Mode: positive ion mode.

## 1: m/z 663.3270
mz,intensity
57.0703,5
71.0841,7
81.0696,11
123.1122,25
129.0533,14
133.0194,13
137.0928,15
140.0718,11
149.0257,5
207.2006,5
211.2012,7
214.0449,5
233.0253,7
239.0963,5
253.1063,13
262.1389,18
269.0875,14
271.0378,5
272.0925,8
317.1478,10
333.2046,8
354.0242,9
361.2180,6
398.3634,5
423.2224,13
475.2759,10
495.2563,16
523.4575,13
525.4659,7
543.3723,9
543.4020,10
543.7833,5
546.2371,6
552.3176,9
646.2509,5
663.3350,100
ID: Small ions: 71.0841 C5H11+, 57.0703 C4H9+. It comes off at 132 s.

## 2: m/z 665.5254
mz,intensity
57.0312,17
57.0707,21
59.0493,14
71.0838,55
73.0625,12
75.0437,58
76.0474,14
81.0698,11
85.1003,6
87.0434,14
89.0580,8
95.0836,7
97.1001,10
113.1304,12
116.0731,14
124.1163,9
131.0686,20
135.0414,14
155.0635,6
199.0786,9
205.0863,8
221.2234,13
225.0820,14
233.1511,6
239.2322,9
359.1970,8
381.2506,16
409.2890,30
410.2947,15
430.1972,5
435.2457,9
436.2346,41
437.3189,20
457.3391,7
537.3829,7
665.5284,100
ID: Small ions: 97.1001 C7H13+, 89.0580 C4H9O2+, 87.0434 C4H7O2+, 85.1003 C6H13+, 81.0698 C6H9+, 75.0437 C3H7O2+, 71.0838 C5H11+, 59.0493 C3H7O+, 57.0707 C4H9+. It comes off at 184 s.

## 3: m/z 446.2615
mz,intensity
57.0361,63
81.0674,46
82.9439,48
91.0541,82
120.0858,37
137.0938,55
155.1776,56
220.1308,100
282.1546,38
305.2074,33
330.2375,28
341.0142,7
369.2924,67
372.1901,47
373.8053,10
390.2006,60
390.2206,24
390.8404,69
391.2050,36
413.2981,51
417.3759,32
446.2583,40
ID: Precursor loses C4H8 to 390.2006. Small ions: 155.1776 C11H23+, 91.0541 C7H7+. Often a marker: 91.0541 (benzyl or tropylium); isomers are possible. It comes off at 181 s.

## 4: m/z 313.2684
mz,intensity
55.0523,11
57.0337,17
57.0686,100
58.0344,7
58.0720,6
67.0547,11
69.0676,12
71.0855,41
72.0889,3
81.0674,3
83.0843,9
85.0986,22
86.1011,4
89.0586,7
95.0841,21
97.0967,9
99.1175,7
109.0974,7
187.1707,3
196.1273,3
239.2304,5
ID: Small ions: 99.1175 C7H15+, 89.0586 C4H9O2+, 83.0843 C6H11+, 71.0855 C5H11+, 67.0547 C5H7+, 57.0686 C4H9+, 57.0337 C3H5O+. It comes off at 167 s.

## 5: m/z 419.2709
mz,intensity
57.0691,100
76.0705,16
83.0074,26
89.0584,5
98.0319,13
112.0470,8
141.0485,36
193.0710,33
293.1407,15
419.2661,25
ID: Small ions: 89.0584 C4H9O2+, 57.0691 C4H9+. It comes off at 155 s.

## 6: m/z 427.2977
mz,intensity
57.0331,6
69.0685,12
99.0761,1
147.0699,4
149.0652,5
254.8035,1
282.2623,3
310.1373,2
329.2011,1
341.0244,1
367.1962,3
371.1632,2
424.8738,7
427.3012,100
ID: Small ions: 69.0685 C5H9+, 57.0331 C3H5O+. It comes off at 159 s.

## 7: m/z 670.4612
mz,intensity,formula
51.0214,5,C4H3+
84.0518,6,
97.0285,6,C5H5O2+
105.0693,100,C8H9+
106.0738,6,
107.0726,3,
119.0459,5,
129.0623,9,
187.1092,5,C13H15O+
396.3097,3,
413.3246,7,C24H45O5+
414.3268,9,
529.3442,3,
533.3799,7,C32H53O6+ (C8H11NO lost)
547.3556,7,C32H51O7+ (C8H13N lost)
653.4391,24,C40H61O7+ (NH3 lost)
654.4395,17,C39H60NO7+ (CH4 lost)
ID: Likely formula C40H60O7 ([M+NH4]+, ion C40H64NO7+). A better scan would help confirm this. Estimated probability 0.71. It comes off at 196 s.
Candidates for C40H60O7 [M+NH4]+, with the chance of each: CCCCCCCCCCCCCCCCCC(=O)OCC(O)C1OC(c2ccc(C)cc2)OC2COC(c3ccc(C)cc3)OC21, p=31%; other, p=69%

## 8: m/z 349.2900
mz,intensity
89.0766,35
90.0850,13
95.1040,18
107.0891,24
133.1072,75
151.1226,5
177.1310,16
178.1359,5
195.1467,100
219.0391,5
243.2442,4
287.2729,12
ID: Best ion formula, uncertain: C19H41O5+. A better scan would help confirm this. Much of the strong signal is not assigned to this ion. It comes off at 152 s.

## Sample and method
Organism: Antarctic bacteria
MS platform: Agilent QTOF
Preparation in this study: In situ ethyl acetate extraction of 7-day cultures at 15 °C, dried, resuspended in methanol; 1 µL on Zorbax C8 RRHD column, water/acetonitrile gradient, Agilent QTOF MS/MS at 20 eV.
This injection: medium: R2YE; treatment: sodium nitroprusside (SNP)
Title: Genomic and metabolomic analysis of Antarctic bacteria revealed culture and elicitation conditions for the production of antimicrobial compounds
Tags: Metabolome, Antarctic, Bacteria
